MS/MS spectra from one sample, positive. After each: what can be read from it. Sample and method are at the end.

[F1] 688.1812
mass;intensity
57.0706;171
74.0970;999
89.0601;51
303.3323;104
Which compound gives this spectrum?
Small ions: 89.0601 C4H9O2+, 74.0970 C4H12N+. RT = 11.1 min

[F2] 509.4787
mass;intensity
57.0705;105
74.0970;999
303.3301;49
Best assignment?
Small ions: 74.0970 C4H12N+, 57.0705 C4H9+. Tentative formulas, best first: C30H61N4O2+ 0.32. RT = 11.2 min

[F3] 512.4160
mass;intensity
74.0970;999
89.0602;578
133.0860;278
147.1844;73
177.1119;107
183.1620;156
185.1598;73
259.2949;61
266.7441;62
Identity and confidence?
Tentative composition C26H58NO8+. RT = 11.3 min.
Peaks:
- 177.1119 C8H17O4+
- 133.0860 C6H13O3+
- 89.0602 C4H9O2+

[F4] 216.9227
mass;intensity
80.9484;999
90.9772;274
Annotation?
Probably not a sample metabolite as such: salt cluster ion, C2O2ClF3Na3+. This scan alone may not settle the call. RT = 11.3 min

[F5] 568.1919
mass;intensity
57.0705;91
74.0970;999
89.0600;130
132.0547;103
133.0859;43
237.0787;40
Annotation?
Small ions: 89.0600 C4H9O2+, 74.0970 C4H12N+, 57.0705 C4H9+. Tentative formulas, best first: C24H36NNaO11P+ 0.28. RT = 11.3 min

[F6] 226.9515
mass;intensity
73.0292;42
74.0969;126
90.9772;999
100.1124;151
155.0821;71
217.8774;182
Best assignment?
Probably not a sample metabolite as such: salt cluster ion, C3H3O6Na4+. RT = 11.4 min

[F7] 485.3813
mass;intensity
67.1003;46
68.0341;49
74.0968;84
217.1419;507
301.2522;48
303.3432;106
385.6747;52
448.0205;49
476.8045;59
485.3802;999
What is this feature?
Ion formula C26H54NaO6+; adduct and structure open. Another ion of the same compound would help confirm this. RT = 11.4 min

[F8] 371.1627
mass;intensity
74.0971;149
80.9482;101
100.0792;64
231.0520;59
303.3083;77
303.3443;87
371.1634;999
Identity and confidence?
Likely siloxane background ion. This scan alone may not settle the call. RT = 12.1 min

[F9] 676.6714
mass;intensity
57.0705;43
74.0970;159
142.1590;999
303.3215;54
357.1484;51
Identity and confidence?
Small ions: 142.1590 C9H20N+, 74.0970 C4H12N+. Tentative formulas, best first: C43H86N3O2+ 0.29. RT = 12.1 min

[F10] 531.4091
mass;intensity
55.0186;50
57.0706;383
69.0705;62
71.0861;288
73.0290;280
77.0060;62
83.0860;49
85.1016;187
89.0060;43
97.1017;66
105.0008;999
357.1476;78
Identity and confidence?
[M+H]+ of C30H58O5S; probably CCCCCCCCCCCCOC(=O)CCSCCC(=O)OCCCCCCC(O)CCCCC or a near isomer. RT = 12.5 min.
Peaks:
- 105.0008 C3H5O2S+
- 97.1017 C7H13+
- 89.0060 C3H5OS+
- 85.1016 C6H13+
- 83.0860 C6H11+
- 77.0060 C2H5OS+
- 73.0290 C3H5O2+
- 71.0861 C5H11+
- 69.0705 C5H9+
- 57.0706 C4H9+
- 55.0186 C3H3O+
Possible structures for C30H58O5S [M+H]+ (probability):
- Didodecyl 3,3'-sulphinylbispropionate, CCCCCCCCCCCCOC(=O)CC[S+]([O-])CCC(=O)OCCCCCCCCCCCC, p=0.30
- CCCCCCCCCCCCOC(=O)CCSCCC(=O)OCCCCCCC(O)CCCCC, p=0.05
- CCCCCCCCCCCCOC(=O)CCSCC(O)C(=O)OCCCCCCCCCCCC, p=0.04
- CC(C)CCCCCCCCCOC(=O)CC[S+]([O-])CCC(=O)OCCCCCCCCCC(C)C (in silico), p=0.03
- CCCCCCCCCCCCOC(=O)CCSCCC(=O)OCCCCCCCCCCCCO (in silico), p=0.03
- none of these, p=0.55

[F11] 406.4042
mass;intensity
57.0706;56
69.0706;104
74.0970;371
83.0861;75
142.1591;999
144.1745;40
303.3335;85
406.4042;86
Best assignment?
Ion formula C27H52NO+; adduct and structure open. RT = 12.7 min.
Peaks:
- 406.4042 C27H52NO+ (precursor)
- 144.1745 C9H22N+
- 142.1591 C9H20N+
- 83.0861 C6H11+
- 74.0970 C4H12N+
- 69.0706 C5H9+
- 57.0706 C4H9+
Possible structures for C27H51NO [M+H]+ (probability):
- N-nonyloctadeca-9,12-dienamide, CCCCCC=CCC=CCCCCCCCC(=O)NCCCCCCCCC, p=0.11
- none of these, p=0.89

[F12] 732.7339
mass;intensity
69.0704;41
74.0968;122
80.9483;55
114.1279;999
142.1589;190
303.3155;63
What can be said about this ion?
Small ions: 114.1279 C7H16N+, 74.0968 C4H12N+. Tentative formulas, best first: C47H94N3O2+ 0.27. RT = 12.9 min

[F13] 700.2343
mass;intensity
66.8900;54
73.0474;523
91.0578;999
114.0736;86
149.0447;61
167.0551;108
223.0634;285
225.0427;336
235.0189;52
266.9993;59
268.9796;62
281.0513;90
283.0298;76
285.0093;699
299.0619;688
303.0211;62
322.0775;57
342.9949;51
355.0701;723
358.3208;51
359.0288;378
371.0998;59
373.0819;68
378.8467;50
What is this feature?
Likely siloxane background ion. RT = 13.4 min

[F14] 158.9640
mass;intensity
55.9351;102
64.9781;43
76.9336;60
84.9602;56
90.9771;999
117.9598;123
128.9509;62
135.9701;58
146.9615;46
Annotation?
Likely inorganic or metal-containing ion. RT = 14.0 min

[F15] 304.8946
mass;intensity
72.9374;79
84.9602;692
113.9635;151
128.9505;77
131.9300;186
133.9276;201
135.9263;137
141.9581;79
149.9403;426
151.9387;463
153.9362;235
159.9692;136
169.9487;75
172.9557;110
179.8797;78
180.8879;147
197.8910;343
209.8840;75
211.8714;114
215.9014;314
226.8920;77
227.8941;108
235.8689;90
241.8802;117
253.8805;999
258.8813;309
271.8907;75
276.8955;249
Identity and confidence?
Likely inorganic or metal-containing ion. RT = 14.0 min

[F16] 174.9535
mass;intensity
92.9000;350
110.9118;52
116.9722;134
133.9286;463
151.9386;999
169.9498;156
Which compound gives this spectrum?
Likely inorganic or metal-containing ion. RT = 14.2 min

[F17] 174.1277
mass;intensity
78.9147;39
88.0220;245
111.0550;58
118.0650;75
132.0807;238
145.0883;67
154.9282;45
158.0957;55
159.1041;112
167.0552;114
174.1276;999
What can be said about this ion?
Likely 2,2,4-Trimethyl-1,2-dihydroquinoline, CC1=CC(C)(C)Nc2ccccc21 (C12H15N, [M+H]+). RT = 14.9 min

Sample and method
Source given for the study: environmental samples
Mass spectrometer: Q Exactive
Preparation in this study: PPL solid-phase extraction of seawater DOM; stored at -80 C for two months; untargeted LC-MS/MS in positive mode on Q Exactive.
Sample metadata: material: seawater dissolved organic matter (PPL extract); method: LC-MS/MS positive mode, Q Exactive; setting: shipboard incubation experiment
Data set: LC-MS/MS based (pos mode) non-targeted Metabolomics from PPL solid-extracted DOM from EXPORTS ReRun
Keywords: dom, EXPORTS, Marine Metabolomics
Accession: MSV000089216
